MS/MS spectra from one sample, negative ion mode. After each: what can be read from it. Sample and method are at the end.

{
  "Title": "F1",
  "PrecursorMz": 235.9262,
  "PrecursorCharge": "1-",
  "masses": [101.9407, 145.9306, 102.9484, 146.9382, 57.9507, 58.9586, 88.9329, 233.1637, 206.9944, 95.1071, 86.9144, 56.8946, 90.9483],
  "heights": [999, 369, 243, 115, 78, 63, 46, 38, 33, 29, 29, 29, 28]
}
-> Likely inorganic or metal-containing ion. Eluted at 5.8 min. Energy setting: 35.

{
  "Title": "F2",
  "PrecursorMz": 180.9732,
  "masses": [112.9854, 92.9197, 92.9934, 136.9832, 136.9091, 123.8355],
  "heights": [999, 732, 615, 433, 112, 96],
  "ion": ["C2F3O2- (CHNaO2 lost)", "", "", "C2HF3NaO2- (CO2 lost)", "", ""]
}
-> [M-H+HCOONa]- of C2HF3O2, probably Trifluoroacetic acid, O=C(O)C(F)(F)F. Another ion of the same compound would help confirm this. Eluted at 5.8 min. Energy setting: 35.

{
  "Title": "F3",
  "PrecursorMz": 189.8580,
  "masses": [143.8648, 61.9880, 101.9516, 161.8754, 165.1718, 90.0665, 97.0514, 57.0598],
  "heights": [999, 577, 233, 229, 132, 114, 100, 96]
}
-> Likely inorganic or metal-containing ion. This scan alone may not settle the call. Eluted at 5.7 min. Energy setting: 35.

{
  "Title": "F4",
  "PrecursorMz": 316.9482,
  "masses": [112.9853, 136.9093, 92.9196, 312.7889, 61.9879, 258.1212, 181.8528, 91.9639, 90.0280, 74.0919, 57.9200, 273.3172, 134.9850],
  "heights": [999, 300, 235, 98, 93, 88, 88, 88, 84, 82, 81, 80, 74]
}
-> Likely inorganic or metal-containing ion. Eluted at 5.7 min. Energy setting: 35.

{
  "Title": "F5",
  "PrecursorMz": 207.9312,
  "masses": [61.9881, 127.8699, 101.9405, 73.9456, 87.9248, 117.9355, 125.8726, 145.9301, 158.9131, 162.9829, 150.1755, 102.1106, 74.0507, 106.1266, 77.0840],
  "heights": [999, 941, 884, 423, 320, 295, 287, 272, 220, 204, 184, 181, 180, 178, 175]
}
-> Likely inorganic or metal-containing ion. Eluted at 5.8 min. Energy setting: 35.

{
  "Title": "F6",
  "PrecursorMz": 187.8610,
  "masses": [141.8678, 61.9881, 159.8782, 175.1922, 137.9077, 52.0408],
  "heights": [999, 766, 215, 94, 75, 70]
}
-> Likely inorganic or metal-containing ion. This scan alone may not settle the call. Eluted at 5.7 min. Energy setting: 35.

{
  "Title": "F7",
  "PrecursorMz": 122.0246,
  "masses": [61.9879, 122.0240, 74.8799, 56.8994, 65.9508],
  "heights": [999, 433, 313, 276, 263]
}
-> Likely inorganic or metal-containing ion. Eluted at 5.8 min. Energy setting: 35.

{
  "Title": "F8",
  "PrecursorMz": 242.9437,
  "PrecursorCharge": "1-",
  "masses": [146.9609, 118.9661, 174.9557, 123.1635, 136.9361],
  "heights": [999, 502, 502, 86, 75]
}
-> Likely inorganic or metal-containing ion. This scan alone may not settle the call. Eluted at 5.7 min. Energy setting: 35.

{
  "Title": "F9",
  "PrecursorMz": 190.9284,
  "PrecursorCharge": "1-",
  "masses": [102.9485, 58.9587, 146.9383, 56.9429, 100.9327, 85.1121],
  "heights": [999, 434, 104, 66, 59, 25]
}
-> Likely inorganic or metal-containing ion. Eluted at 5.8 min. Energy setting: 35.

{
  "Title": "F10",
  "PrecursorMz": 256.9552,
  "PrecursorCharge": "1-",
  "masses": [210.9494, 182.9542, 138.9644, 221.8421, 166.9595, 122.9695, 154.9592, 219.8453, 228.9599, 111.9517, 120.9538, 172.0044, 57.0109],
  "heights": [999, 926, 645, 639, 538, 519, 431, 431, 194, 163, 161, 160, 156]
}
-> Likely inorganic or metal-containing ion. Eluted at 5.8 min. Energy setting: 35.

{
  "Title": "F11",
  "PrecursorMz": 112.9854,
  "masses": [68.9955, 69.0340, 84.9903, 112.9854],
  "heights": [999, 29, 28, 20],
  "ion": ["CF3- (CO2 lost)", "", "", "precursor"]
}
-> [M-H]- of C2HF3O2, probably Trifluoroacetic acid, O=C(O)C(F)(F)F. Eluted at 5.7 min. Energy setting: 35.
Possible structures for C2HF3O2 [M-H]- (probability): Trifluoroacetic acid, O=C(O)C(F)(F)F, p=81%; none of these, p=19%

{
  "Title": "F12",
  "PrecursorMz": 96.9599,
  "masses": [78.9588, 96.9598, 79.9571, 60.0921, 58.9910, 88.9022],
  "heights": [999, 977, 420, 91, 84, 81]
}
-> Likely inorganic or metal-containing ion. This scan alone may not settle the call. The spectrum may be mixed. Eluted at 5.7 min. Energy setting: 35.

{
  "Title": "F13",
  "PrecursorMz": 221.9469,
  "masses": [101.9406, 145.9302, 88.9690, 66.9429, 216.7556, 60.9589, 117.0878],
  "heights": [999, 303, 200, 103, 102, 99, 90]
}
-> Likely inorganic or metal-containing ion. Eluted at 5.8 min. Energy setting: 35.

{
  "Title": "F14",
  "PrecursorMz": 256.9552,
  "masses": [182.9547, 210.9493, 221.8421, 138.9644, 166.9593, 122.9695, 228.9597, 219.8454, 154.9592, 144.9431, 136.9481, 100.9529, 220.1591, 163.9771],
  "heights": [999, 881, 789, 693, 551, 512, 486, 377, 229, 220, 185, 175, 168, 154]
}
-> Likely inorganic or metal-containing ion. Eluted at 5.7 min. Energy setting: 35.

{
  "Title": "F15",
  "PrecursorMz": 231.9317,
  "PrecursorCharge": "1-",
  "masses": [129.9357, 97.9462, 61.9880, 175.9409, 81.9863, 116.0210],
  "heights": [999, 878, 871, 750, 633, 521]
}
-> Likely inorganic or metal-containing ion. Eluted at 5.7 min. Energy setting: 35.

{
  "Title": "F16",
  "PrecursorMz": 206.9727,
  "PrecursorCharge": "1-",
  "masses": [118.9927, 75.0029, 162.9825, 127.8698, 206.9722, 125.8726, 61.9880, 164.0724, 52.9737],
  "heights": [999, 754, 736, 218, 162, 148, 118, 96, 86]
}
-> Likely inorganic or metal-containing ion. Eluted at 5.7 min. Energy setting: 35.

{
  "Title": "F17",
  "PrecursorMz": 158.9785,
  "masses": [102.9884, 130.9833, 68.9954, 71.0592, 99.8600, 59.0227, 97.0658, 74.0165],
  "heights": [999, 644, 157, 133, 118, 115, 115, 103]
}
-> Likely magnesium adduct ion: MgC3H3O6-. This scan alone may not settle the call. Eluted at 5.8 min. Energy setting: 35.

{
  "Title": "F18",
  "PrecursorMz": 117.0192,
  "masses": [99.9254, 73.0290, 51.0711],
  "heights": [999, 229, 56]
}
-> Ion formula C4H5O4-; adduct and structure open. This scan alone may not settle the call. Much of the strong signal is not assigned to this ion. The spectrum may be mixed. Eluted at 5.7 min. Energy setting: 35.

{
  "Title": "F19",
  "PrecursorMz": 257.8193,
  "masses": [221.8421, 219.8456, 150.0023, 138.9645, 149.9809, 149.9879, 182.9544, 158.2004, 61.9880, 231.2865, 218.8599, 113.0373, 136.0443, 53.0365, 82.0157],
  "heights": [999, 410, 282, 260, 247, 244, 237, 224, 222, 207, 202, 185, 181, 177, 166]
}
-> Likely inorganic or metal-containing ion. This scan alone may not settle the call. Eluted at 5.7 min. Energy setting: 35.

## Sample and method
Organism: Vibrio cholerae
Acquired on: Thermo Fusion Orbitrap
Method: rp neg
Genotype: wild type
Material: bacterial cells
Strain: N16961 background
Sample metadata: sample source: Bacterial origin
Study: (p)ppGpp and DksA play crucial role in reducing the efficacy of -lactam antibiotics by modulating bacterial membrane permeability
